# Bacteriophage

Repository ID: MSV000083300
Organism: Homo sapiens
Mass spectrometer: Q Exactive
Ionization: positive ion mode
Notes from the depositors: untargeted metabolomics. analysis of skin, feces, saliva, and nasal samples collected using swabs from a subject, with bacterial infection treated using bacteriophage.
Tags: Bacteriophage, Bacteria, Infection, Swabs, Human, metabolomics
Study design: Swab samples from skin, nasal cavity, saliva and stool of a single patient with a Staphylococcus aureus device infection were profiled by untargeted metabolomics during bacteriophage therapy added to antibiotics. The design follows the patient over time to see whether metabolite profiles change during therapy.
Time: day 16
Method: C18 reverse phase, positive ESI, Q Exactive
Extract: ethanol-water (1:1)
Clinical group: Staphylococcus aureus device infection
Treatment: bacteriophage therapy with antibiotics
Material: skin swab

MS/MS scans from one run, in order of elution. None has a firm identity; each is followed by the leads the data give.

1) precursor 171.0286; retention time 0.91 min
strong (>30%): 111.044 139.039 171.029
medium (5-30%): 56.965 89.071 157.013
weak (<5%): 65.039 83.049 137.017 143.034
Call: Tentative composition C7H7O5+. The call may need more than this one scan.

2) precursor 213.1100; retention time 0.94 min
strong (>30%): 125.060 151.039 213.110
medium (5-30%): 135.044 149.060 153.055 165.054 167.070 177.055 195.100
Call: Tentative composition C9H18NaO4+. The call may need more than this one scan.

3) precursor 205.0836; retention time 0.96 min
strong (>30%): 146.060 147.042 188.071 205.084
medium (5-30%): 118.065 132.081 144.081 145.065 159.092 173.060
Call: Tentative composition C10H14NaO3+. A better scan would help confirm this. Some main peaks are unassigned, so the spectrum may be mixed.

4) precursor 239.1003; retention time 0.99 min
strong (>30%): 89.060 [C4H9O2+] 133.086 [C6H13O3+] 239.100 [C9H16N2NaO4+ precursor]
medium (5-30%): 165.055 [C9H9O3+ loss of H7N2NaO] 179.068 [C8H12NaO3+ loss of CH4N2O] 196.095 [C8H15NNaO3+ loss of HNCO] 221.079
weak (<5%): 151.075 [C9H11O2+ loss of H5N2NaO2] 179.108 193.086
Call: Ion C9H16N2NaO4+, likely [M+Na]+ of C9H16N2O4; structure open. Confidence 0.76.

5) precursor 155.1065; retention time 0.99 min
strong (>30%): 95.049 [C6H7O+ loss of C3H8O] 95.086 [C7H11+ loss of C2H4O2] 97.065 [C6H9O+ loss of C3H6O] 99.044 [C5H7O2+ loss of C4H8] 109.065 [C7H9O+ loss of C2H6O] 111.044 [C6H7O2+ loss of C3H8] 113.964 123.044 140.047 155.107 [C9H15O2+ precursor]
Call: Ion C9H15O2+, likely [M+H]+ of C9H14O2; structure open. Confidence 0.84.

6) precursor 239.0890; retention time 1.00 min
strong (>30%): 89.060 [C4H9O2+] 133.086 [C6H13O3+]
medium (5-30%): 95.049 [C6H7O+] 137.059 [C8H9O2+] 151.075 [C9H11O2+ loss of CH5NaO3] 161.012 179.069 [C8H12NaO3+ loss of C2H4O2] 181.085 196.095 221.080
Call: Ion C10H16NaO5+, likely [M+Na]+ of C10H16O5; structure open. Confidence 0.72.

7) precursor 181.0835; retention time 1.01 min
strong (>30%): 181.084 [C8H14NaO3+ precursor]
medium (5-30%): 93.070 [C7H9+ loss of CH5NaO3] 99.044 [C5H7O2+ loss of C3H7NaO] 121.065 [C8H9O+ loss of H5NaO2] 135.080 163.075 166.062
weak (<5%): 91.054 [C7H7+ loss of CH7NaO3] 95.049 [C6H7O+ loss of C2H7NaO2] 107.086 [C8H11+ loss of H3NaO3]
Call: Tentative composition C8H14NaO3+. The call may need more than this one scan. Confidence 0.72.

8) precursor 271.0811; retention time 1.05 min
strong (>30%): 123.043 125.059 [C7H9O2+] 139.039 [C7H7O3+] 151.039 [C8H7O3+] 156.012 197.045 [C9H9O5+ loss of C3H6O2] 226.823 271.079 [C12H15O7+ precursor]
medium (5-30%): 151.159 206.010
Call: Tentative composition C12H15O7+. Confidence 0.74.
Candidates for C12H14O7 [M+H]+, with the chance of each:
- COC(=O)C(O)(C(=O)OC)c1cc(O)cc(OC)c1: 0.14
- CCOC(=O)C(O)=CC(=O)C=C(O)C(O)=CC(C)=O: 0.05
- COC(=O)C1=C(C(=O)OC)C2(O)C(=O)C(C)OC12C: 0.04
- Cc1cc(O)cc(O)c1C(=O)OC(C)C(O)C(=O)O: 0.03
- something else: 0.74

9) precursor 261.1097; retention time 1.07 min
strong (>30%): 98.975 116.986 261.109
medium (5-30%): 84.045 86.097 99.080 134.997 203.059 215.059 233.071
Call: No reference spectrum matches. Formula: undetermined. Fragments with one fitting formula: 99.080 C6H11O+, 86.097 C5H12N+, 84.045 C4H6NO+.

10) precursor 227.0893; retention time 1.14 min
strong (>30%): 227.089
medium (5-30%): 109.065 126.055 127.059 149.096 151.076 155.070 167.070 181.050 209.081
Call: Tentative composition C9H16NaO5+. A better scan would help confirm this.

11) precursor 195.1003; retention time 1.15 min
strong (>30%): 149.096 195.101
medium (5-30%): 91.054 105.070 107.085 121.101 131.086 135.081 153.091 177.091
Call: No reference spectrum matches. Formula: undetermined. Neutral losses: H2O to 177.091, C2H2O3 to 121.101. Fragments with one fitting formula: 153.091 C9H13O2+, 149.096 C10H13O+, 135.081 C9H11O+, 131.086 C10H11+, 121.101 C9H13+, 107.085 C8H11+, 105.070 C8H9+, 91.054 C7H7+.

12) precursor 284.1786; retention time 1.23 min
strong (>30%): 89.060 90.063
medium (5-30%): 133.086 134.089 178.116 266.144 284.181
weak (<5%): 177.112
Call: [M+H]+ of C12H26O7, probably Hexaethylene glycol, OCCOCCOCCOCCOCCOCCO. Likely class: Organooxygen compounds. The selected precursor is its M+1 isotope peak. Confidence 0.74.

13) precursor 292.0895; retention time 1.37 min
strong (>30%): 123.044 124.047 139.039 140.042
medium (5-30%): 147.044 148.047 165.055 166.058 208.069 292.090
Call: The ion is C15H15O6+. The selected precursor is its M+1 isotope peak.

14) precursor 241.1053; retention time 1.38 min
strong (>30%): 241.105 [C10H18NaO5+ precursor]
medium (5-30%): 56.965 85.065 [C5H9O+] 93.070 [C7H9+] 99.044 [C5H7O2+] 123.081 [C8H11O+] 197.047 223.028 223.095 [C10H16NaO4+ loss of H2O]
Call: Tentative composition C10H18NaO5+. A better scan would help confirm this. Confidence 0.85.

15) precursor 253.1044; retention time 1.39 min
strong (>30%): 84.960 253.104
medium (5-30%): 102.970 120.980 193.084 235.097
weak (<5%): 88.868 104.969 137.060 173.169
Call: Reads as inorganic or metal-containing ion. Confidence 0.80.

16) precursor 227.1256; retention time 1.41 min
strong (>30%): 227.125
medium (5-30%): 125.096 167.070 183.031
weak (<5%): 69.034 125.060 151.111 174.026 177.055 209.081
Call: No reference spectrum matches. Formula: undetermined. Fragments with one fitting formula: 167.070 C9H11O3+, 151.111 C10H15O+.

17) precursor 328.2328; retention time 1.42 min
strong (>30%): 89.060 [C4H9O2+] 133.086 [C6H13O3+] 283.175 [C12H27O7+ loss of C2H7N]
medium (5-30%): 177.112 [C8H17O4+] 328.233 [C14H34NO7+ precursor]
weak (<5%): 239.149 [C10H23O6+ loss of C4H11NO]
Call: Tentatively CCOCCOCCOCCOCCOCCOCCO (C14H30O7, [M+NH4]+). Likely class: Organooxygen compounds. Confidence 0.63.
Candidates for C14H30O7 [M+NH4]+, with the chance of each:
- CCOCCOCCOCCOCCOCCOCCO: 0.63
- something else: 0.37

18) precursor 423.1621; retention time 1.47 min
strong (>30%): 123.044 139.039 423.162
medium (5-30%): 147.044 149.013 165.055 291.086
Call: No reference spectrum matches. Formula: undetermined. Fragments with one fitting formula: 139.039 C7H7O3+, 123.044 C7H7O2+.

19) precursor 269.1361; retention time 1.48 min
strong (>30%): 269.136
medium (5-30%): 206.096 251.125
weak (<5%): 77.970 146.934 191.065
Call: Tentative composition C12H22NaO5+. A better scan would help confirm this.

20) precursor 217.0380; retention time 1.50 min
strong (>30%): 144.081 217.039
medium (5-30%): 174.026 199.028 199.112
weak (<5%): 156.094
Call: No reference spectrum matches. Formula: undetermined. Neutral losses: H2O to 199.028.

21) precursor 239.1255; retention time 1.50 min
strong (>30%): 239.125 [C11H20NaO4+ precursor]
medium (5-30%): 89.060 [C4H9O2+] 193.083 [C9H14NaO3+ loss of C2H6O] 221.115 [C11H18NaO3+ loss of H2O]
weak (<5%): 67.066 71.098 81.071 [C6H9+] 133.085 [C6H13O3+] 135.081 [C9H11O+] 142.973
Call: Tentative composition C11H20NaO4+. Confidence 0.83.

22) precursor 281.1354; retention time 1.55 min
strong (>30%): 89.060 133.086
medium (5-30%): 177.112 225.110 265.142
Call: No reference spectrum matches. Formula: undetermined. Fragments with one fitting formula: 133.086 C6H13O3+, 89.060 C4H9O2+.

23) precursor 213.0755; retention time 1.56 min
strong (>30%): 107.049 [C7H7O+] 140.047 [C7H8O3+•] 155.070 [C8H11O3+ (piece *c1cc(OC)c(O)c(OC)c1)] 163.039 [C9H7O3+ loss of CH6O2]
medium (5-30%): 123.044 [C7H7O2+ loss of C3H6O3] 125.060 [C7H9O2+ loss of C3H4O3] 135.044 [C8H7O2+ methylenedioxybenzyl or methoxybenzoyl] 167.070 [C9H11O3+ loss of CH2O2] 195.065 [C10H11O4+ loss of H2O] 213.076 [C10H13O5+ precursor]
Call: [M+H]+ of C10H12O5, probably Danielone, COc1cc(C(=O)CO)cc(OC)c1O. Likely class: Organooxygen compounds. Confidence 0.75.
Candidates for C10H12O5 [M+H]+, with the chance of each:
- Danielone, COc1cc(C(=O)CO)cc(OC)c1O: 0.75
- something else: 0.25

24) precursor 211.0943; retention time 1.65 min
strong (>30%): 99.044 [C5H7O2+] 211.094 [C9H16NaO4+ precursor]
medium (5-30%): 71.050 [C4H7O+] 95.049 [C6H7O+] 109.065 [C7H9O+] 133.101 135.081 [C9H11O+ loss of H5NaO3] 151.112 169.122 193.085
Call: Tentative composition C9H16NaO4+. Confidence 0.77.

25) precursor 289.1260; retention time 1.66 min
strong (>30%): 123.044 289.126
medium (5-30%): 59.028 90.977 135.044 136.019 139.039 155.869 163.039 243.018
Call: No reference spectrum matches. Formula candidates: C11H22NaO7+ (score 0.15, explains 55%). Fragments with one fitting formula: 123.044 C7H7O2+.

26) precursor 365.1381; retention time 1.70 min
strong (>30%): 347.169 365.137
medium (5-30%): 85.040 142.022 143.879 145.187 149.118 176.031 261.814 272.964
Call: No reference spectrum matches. Formula: undetermined. Fragments with one fitting formula: 85.040 C3H5N2O+.

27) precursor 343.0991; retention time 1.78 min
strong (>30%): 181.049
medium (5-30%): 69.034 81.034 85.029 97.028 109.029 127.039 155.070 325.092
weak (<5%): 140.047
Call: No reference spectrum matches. Formula candidates: C19H19O4S+ (score 0.61, explains 78%); C13H20NaO9+ (score 0.28, explains 78%). If C19H19O4S+: assigned ions: 181.049 C9H9O4+, 155.070 C8H11O3+, 127.039 C6H7O3+, 109.029 C6H5O2+, 97.028 C5H5O2+, 85.029 C4H5O2+, 81.034 C5H5O+, 69.034 C4H5O+.

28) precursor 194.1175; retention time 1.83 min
strong (>30%): 135.044 [C8H7O2+ loss of C3H9N] 194.118 [C11H16NO2+ precursor]
medium (5-30%): 58.066 [C3H8N+]
weak (<5%): 107.049 [C7H7O+ loss of C4H9NO] 148.075 [C9H10NO+ loss of C2H6O]
Call: Ion C11H16NO2+, likely [M]+ of C11H16NO2; structure open. Confidence 0.88.
Candidates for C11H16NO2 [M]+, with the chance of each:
- (4-carboxyphenyl)methyl-trimethylazanium, C[N+](C)(C)Cc1ccc(C(=O)O)cc1: 0.51
- (3-carboxyphenyl)methyl-trimethylazanium, C[N+](C)(C)Cc1cccc(C(=O)O)c1: 0.06
- something else: 0.43

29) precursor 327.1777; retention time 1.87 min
strong (>30%): 327.178 [C15H28NaO6+ precursor]
medium (5-30%): 309.167 [C15H26NaO5+ loss of H2O]
weak (<5%): 209.812 247.773
Call: Tentative composition C15H28NaO6+. Confidence 0.82.

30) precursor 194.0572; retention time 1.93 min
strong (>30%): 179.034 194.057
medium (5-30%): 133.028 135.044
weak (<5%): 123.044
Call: Likely calcium adduct ion: CaC4H14N2O4+. Confidence 0.63.

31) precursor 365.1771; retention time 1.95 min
strong (>30%): 347.167 [C21H20FN4+ loss of H2O] 365.178 [C21H22FN4O+ precursor]
medium (5-30%): 85.040 [C3H5N2O+] 167.165 309.997
weak (<5%): 266.100 290.339
Call: Tentative composition C21H22FN4O+. Confidence 0.51.
Candidates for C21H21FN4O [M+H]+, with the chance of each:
- Cc1ccc(C2C=C(c3ccc(F)cc3)Nc3nc(CCCO)nn32)cc1: 0.20
- something else: 0.80

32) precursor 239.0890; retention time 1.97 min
strong (>30%): 239.089 [C10H16NaO5+ precursor]
medium (5-30%): 89.060 [C4H9O2+] 99.044 [C5H7O2+] 179.106 221.115
weak (<5%): 111.080 [C7H11O+] 125.059 [C7H9O2+] 133.065 [C9H9O+] 140.046 [C7H8O3+•] 181.084 [C8H14NaO3+ loss of C2H2O2]
Call: Ion C10H16NaO5+, likely [M+Na]+ of C10H16O5; structure open. A better scan would help confirm this. Confidence 0.87.

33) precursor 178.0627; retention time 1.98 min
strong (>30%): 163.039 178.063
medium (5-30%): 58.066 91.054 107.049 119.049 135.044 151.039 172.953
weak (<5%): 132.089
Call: Likely calcium adduct ion: CaC4H14N2O3+. Confidence 0.57.

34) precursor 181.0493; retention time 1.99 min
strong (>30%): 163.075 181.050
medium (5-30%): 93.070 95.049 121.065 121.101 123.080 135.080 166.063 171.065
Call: The ion is C9H9O4+.
